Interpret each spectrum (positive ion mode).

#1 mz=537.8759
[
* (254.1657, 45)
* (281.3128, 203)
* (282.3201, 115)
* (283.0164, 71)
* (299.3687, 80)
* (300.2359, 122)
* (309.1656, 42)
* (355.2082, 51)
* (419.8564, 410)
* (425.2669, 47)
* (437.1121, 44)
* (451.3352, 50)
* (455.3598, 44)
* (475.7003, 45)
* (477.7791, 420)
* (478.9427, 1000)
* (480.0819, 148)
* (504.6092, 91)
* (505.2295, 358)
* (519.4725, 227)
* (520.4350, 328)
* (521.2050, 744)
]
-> Likely inorganic or metal-containing ion. This scan alone may not settle the call. Confidence 0.78. Elutes at 80.8 min.

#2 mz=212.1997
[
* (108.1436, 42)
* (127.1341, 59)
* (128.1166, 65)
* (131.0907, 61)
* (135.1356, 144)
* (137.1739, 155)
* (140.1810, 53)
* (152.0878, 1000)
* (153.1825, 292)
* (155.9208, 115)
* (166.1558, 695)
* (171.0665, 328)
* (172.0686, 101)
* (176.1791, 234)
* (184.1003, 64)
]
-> No annotation. Elutes at 81.1 min.

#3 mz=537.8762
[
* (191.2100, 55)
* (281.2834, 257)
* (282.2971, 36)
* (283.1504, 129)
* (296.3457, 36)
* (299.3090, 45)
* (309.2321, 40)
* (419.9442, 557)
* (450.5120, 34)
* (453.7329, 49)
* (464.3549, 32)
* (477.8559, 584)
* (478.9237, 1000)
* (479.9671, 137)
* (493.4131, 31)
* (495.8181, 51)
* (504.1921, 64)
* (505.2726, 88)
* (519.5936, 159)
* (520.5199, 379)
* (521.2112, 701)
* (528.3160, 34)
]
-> Likely inorganic or metal-containing ion. This scan alone may not settle the call. Confidence 0.78. Elutes at 81.9 min.

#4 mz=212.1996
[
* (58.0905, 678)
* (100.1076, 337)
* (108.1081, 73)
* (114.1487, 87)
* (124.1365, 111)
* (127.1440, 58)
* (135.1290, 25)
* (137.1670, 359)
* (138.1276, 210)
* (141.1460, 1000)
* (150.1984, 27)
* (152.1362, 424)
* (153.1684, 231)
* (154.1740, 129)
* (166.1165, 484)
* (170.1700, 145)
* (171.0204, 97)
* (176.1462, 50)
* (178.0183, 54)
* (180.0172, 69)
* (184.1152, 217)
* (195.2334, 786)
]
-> Fragments with one fitting formula: 138.1276 C9H16N+. Elutes at 82.1 min.

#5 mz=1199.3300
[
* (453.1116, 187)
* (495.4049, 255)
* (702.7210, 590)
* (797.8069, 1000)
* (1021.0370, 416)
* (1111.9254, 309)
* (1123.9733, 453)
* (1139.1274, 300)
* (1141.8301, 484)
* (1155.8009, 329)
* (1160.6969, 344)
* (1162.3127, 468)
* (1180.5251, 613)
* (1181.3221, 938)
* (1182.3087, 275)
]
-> No confident match or formula. Elutes at 82.4 min.

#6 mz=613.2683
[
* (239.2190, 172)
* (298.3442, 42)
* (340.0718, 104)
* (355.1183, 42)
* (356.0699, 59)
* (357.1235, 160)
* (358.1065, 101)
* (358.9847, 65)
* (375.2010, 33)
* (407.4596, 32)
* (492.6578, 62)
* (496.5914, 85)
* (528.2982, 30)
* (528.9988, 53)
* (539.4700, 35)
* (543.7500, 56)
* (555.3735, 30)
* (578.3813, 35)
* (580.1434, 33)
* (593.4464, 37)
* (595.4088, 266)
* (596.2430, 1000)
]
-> Unknown. Elutes at 82.6 min.

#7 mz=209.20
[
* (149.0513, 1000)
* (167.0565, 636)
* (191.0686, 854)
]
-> Likely siloxane background ion. This scan alone may not settle the call. Confidence 0.93. Elutes at 82.6 min.

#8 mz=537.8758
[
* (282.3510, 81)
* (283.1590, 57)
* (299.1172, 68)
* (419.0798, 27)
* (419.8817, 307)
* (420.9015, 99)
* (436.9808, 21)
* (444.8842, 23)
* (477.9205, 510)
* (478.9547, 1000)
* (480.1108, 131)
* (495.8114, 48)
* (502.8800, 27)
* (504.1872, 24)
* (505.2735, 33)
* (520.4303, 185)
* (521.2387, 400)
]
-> Likely inorganic or metal-containing ion. This scan alone may not settle the call. Confidence 0.78. Elutes at 82.9 min.

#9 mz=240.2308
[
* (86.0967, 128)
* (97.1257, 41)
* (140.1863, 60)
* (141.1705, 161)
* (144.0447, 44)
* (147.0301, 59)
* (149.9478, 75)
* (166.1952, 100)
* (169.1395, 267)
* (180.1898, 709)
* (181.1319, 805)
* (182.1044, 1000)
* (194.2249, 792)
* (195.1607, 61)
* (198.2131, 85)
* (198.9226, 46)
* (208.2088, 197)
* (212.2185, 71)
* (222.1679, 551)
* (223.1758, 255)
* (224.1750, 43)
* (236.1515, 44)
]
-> Fragments with one fitting formula: 86.0967 C5H12N+. Elutes at 83.0 min.

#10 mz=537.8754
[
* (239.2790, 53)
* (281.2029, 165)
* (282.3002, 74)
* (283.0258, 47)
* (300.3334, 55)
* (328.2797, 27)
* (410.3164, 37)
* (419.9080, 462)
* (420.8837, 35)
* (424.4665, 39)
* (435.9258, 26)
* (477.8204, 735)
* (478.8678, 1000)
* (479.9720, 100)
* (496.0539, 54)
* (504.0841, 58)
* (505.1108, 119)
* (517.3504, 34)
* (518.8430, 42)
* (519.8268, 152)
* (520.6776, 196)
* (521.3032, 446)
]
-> Likely inorganic or metal-containing ion. This scan alone may not settle the call. Confidence 0.78. Elutes at 84.0 min.

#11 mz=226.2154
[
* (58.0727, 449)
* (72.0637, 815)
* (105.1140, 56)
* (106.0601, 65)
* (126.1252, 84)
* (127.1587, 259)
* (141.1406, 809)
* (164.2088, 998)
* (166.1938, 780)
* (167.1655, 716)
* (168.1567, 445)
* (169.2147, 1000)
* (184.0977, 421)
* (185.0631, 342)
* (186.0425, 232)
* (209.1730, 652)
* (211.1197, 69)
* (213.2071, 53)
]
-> Unknown. Elutes at 84.9 min.

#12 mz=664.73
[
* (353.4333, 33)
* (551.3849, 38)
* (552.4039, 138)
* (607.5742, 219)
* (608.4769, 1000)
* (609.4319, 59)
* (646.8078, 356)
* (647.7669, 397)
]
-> Likely inorganic or metal-containing ion. Confidence 0.80. Elutes at 85.3 min.

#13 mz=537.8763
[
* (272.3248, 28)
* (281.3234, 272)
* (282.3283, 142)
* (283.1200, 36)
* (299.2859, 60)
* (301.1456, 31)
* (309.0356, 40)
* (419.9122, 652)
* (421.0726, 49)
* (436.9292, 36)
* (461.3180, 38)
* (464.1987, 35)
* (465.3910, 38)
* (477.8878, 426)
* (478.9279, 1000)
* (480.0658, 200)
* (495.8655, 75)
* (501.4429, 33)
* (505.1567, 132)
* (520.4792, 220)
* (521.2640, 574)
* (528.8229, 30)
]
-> Likely inorganic or metal-containing ion. This scan alone may not settle the call. Confidence 0.78. Elutes at 85.8 min.

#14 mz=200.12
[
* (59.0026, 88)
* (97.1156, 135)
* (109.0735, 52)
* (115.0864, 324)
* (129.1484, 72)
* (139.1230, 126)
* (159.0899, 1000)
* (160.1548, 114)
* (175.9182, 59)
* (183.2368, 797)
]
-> Fragments with one fitting formula: 139.1230 C8H15N2+. Elutes at 86.2 min.

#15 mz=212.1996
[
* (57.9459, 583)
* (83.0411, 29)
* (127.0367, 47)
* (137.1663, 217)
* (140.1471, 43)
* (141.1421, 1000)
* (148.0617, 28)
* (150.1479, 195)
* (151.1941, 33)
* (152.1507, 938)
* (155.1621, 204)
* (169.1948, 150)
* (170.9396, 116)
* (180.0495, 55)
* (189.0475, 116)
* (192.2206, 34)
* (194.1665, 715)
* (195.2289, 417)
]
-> Fragments with one fitting formula: 169.1948 C12H25+. Elutes at 86.4 min.

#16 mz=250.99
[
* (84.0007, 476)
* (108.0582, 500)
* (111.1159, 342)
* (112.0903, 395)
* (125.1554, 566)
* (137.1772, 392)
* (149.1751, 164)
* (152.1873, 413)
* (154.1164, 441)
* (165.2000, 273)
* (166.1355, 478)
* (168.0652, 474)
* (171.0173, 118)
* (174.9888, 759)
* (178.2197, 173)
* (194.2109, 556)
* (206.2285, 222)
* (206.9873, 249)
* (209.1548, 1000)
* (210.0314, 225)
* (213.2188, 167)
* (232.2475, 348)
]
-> Likely inorganic or metal-containing ion. This scan alone may not settle the call. Confidence 0.78. Elutes at 86.5 min.

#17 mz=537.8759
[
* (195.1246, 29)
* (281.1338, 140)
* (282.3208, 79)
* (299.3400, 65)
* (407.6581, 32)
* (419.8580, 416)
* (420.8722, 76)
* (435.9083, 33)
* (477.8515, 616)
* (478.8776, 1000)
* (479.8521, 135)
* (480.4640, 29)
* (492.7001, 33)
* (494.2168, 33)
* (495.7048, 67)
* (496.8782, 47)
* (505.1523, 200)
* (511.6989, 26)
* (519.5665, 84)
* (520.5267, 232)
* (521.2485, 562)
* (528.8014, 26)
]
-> Likely inorganic or metal-containing ion. This scan alone may not settle the call. Confidence 0.78. Elutes at 86.9 min.

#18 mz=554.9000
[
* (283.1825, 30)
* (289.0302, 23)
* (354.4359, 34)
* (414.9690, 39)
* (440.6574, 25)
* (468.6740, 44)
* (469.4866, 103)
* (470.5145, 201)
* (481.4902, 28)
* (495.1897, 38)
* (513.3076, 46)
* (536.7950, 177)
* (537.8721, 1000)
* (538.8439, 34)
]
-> Likely inorganic or metal-containing ion. Confidence 0.65. Elutes at 87.2 min.

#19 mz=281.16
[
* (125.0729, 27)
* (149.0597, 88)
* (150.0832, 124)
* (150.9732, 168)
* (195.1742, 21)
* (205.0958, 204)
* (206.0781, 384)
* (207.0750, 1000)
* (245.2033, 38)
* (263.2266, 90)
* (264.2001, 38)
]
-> No annotation. Elutes at 87.7 min.

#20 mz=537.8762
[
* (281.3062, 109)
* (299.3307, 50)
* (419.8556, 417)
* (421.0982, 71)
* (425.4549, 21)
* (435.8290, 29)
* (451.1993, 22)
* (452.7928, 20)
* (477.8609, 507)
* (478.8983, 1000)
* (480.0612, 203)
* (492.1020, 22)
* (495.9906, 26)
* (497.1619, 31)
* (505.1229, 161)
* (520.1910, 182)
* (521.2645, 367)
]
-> Likely inorganic or metal-containing ion. This scan alone may not settle the call. Confidence 0.78. Elutes at 87.9 min.

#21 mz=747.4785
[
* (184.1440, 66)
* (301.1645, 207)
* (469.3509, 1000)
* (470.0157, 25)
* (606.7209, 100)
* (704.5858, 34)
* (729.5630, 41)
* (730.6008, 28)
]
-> Not annotated. Elutes at 87.9 min.

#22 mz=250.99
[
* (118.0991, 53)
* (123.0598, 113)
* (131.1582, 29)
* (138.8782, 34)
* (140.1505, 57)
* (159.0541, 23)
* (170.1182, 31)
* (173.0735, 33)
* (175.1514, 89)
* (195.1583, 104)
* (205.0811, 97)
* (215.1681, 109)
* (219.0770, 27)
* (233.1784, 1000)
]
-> Likely inorganic or metal-containing ion. This scan alone may not settle the call. Confidence 0.77. Elutes at 88.0 min.

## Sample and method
Species: Homo sapiens
Instrument: LTQ Orbitrap Velos
Treatment: icMERS-CoV infection
Time: 0 h
Extract: MPLEx chloroform phase (lipids)
Method: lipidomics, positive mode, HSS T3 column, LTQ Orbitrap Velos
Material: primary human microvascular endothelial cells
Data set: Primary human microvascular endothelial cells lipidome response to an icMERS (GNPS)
Keywords: omics, lipidomics, MERS-CoV
